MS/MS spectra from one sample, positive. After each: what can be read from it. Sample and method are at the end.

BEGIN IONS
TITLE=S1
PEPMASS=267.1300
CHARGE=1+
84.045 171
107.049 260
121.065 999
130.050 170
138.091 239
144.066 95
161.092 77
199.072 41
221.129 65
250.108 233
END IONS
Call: Formula candidates: C8H19N4O6+ (score 0.65, explains 83%). If right, neutral C8H18N4O6, [M+H]+. Assuming C8H19N4O6+: peaks explained: 161.092 C6H13N2O3+, 144.066 C6H10NO3+, 130.050 C5H8NO3+, 84.045 C4H6NO+. tR 0.7 min.

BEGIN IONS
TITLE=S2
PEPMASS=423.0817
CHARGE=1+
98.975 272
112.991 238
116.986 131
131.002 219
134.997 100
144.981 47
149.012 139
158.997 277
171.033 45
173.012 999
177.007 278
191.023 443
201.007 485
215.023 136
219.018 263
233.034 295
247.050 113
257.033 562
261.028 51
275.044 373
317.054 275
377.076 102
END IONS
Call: Reads as metal adduct ion. Estimated probability 0.66. tR 0.9 min.

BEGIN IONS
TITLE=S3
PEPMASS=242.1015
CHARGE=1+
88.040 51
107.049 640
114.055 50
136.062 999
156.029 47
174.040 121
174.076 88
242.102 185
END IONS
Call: Tentative composition C9H17NNaO5+. A better scan would help confirm this. tR 0.6 min.

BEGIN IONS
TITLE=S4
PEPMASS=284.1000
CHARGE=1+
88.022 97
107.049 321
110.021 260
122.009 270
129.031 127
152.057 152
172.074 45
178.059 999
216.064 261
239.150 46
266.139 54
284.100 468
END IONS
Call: Tentative composition C13H15N3NaO3+. Estimated probability 0.57. tR 0.9 min.
Annotated peaks: 284.100: C13H15N3NaO3+ (precursor); 216.064: C10H11NNaO3+ (loss of C3H4N2); 178.059: C6H9N3NaO2+; 172.074: C9H11NNaO+; 129.031: C7H6NaO+; 110.021: C3H5NNaO2+; 107.049: C7H7O+

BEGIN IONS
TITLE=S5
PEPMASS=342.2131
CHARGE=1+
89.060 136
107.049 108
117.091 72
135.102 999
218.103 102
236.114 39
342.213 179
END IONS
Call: Formula candidates: C14H32NO8+ (score 0.51, explains 67%). If right, neutral C14H28O8, [M+NH4]+. Assuming C14H32NO8+: fragments: 135.102 C6H15O3+, 117.091 C6H13O2+, 107.049 C7H7O+, 89.060 C4H9O2+. tR 0.6 min.

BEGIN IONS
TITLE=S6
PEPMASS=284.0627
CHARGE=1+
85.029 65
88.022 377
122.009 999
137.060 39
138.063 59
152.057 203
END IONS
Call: Likely CN(C)C(=S)SC1OC(CO)C(O)C(O)C1O (C9H17NO5S2, [M+H]+). Estimated probability 0.71. tR 0.6 min.
Candidates for C9H17NO5S2 [M+H]+, with the chance of each: CN(C)C(=S)SC1OC(CO)C(O)C(O)C1O: 71%; not listed: 29%
Annotated peaks: 152.057: C5H14NS2+; 122.009: C3H8NS2+; 88.022: C3H6NS+; 85.029: C4H5O2+

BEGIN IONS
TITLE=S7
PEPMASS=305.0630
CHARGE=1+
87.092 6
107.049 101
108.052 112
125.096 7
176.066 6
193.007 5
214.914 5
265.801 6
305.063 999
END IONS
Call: Tentative composition C13H14NaO7+. This ion alone may not settle the call. tR 0.8 min.

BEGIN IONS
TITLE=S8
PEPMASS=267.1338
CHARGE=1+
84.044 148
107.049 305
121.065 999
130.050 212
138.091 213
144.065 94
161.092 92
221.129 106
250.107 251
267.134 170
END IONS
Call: Likely gamma-glutamyltyramine, NC(CCC(=O)NCCc1ccc(O)cc1)C(=O)O (C13H18N2O4, [M+H]+). Estimated probability 0.70. tR 0.8 min.
Candidates for C13H18N2O4 [M+H]+, with the chance of each: gamma-glutamyltyramine, NC(CCC(=O)NCCc1ccc(O)cc1)C(=O)O: 70%; NC(=O)CCC(NCCc1ccc(O)cc1)C(=O)O: 3%; not listed: 27%
Annotated peaks: 267.134: C13H19N2O4+ (precursor); 250.107: C13H16NO4+ (loss of NH3); 221.129: C12H17N2O2+ (loss of CH2O2); 161.092: C6H13N2O3+ from *CNC(=O)CCC(N)C(=O)O; 144.065: C6H10NO3+; 138.091: C8H12NO+ from *NCCc1ccc(O)cc1; 130.050: C5H8NO3+ from *C(=O)CCC(N)C(=O)O; 121.065: C8H9O+ from *CCc1ccc(O)cc1; 107.049: C7H7O+ hydroxybenzyl; 84.044: C4H6NO+

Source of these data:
Organism: Cucumis melo
MS platform: Q Exactive
This injection: time: 5 days; material: root, middle section
Study: bacterized roots
